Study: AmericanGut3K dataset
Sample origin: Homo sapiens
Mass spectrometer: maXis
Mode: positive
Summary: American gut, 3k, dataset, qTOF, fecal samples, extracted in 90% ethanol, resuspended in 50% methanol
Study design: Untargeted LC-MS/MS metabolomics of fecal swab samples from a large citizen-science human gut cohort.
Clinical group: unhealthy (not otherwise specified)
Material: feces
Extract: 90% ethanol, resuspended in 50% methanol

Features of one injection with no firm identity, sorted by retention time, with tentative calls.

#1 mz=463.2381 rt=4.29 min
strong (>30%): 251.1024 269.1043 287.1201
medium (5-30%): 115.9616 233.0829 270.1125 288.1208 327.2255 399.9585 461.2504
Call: Not annotated.

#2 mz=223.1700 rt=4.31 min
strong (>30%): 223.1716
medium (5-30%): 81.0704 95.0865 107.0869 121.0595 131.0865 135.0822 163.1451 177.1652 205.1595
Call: Precursor loses H2O to 205.1595, CH2O2 to 177.1652. By mass alone: 95.0865 C7H11+, 81.0704 C6H9+.

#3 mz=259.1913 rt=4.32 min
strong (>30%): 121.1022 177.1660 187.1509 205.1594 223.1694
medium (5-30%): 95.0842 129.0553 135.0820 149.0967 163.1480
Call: Best ion formula, uncertain: C14H27O4+. The call may need more than this one scan.
Annotated peaks: 121.1022: C9H13+; 129.0553: C6H9O3+; 163.1480: C12H19+ (C2H8O4 lost); 205.1594: C14H21O+ (3 H2O lost); 223.1694: C14H23O2+ (2 H2O lost)

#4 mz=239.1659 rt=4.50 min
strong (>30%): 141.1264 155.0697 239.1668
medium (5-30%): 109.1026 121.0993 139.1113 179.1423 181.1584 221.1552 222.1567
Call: Precursor loses H2O to 221.1552.

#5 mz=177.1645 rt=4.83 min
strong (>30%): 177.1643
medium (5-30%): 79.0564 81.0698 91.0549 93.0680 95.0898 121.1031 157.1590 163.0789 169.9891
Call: Best ion formula, uncertain: C13H21+.

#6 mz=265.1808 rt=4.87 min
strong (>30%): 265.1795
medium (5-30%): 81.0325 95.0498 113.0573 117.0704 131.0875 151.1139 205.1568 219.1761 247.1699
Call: Best ion formula, uncertain: C16H25O3+.

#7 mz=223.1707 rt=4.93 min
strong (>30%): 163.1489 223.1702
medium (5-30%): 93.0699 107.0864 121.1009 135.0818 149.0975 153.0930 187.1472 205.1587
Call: Composition C14H23O2+; not identified further. This scan alone may not settle the call.

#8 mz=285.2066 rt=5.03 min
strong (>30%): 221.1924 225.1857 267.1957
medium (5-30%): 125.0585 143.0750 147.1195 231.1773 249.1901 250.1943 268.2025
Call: Composition C16H29O4+; not identified further.

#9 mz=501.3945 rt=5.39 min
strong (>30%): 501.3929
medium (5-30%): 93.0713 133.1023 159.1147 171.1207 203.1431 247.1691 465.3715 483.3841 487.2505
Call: Best ion formula, uncertain: C32H53O4+.

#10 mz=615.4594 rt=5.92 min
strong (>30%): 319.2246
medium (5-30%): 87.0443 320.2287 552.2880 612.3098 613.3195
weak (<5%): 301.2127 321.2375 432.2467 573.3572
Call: Best ion formula, uncertain: C36H64NaO6+. This scan alone may not settle the call.
Annotated peaks: 87.0443: C4H7O2+; 319.2246: C18H32NaO3+

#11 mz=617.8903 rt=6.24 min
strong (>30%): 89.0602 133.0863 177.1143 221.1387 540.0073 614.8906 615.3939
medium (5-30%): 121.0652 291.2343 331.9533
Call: By mass alone: 133.0863 C6H13O3+, 121.0652 C8H9O+, 89.0602 C4H9O2+. Commonly read as 133.0863 (polyethylene glycol unit), 89.0602 (polyethylene glycol unit), though other structures fit.

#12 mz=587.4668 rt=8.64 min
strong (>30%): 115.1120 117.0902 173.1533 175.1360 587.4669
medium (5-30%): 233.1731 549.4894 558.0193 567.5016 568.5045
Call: Best ion formula, uncertain: C37H63O5+. This scan alone may not settle the call.
